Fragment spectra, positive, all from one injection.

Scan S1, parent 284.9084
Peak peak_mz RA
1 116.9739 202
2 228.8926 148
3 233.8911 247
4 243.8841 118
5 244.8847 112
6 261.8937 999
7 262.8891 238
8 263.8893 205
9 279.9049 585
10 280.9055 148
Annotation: Likely inorganic or metal-containing ion. This scan alone may not settle the call. tR 719 s.

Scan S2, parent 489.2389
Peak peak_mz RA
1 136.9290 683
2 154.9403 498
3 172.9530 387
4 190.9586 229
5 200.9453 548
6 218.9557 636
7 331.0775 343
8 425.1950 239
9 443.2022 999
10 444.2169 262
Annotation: Mass differences fit CH3NO to 444.2169. No confident formula. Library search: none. tR 469 s.

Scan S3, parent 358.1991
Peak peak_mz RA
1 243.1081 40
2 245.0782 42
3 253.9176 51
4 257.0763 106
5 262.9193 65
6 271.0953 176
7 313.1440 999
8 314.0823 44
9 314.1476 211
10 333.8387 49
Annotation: Best ion formula, uncertain: C21H28NO4+. This scan alone may not settle the call. tR 406 s.

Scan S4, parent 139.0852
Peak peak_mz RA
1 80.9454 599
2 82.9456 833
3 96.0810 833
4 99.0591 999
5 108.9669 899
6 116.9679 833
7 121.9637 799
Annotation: Best ion formula, uncertain: C7H11N2O+. This scan alone may not settle the call. tR 791 s.

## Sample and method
Source: Citrus sinensis
Mass spectrometer: maXis 4G
Preparation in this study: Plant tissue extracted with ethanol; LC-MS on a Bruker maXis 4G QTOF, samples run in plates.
Genotype: rootstock: Cleopatra Mandarin
Strain: Temple
Material: Budwood
Hlb disease rating: 3
Data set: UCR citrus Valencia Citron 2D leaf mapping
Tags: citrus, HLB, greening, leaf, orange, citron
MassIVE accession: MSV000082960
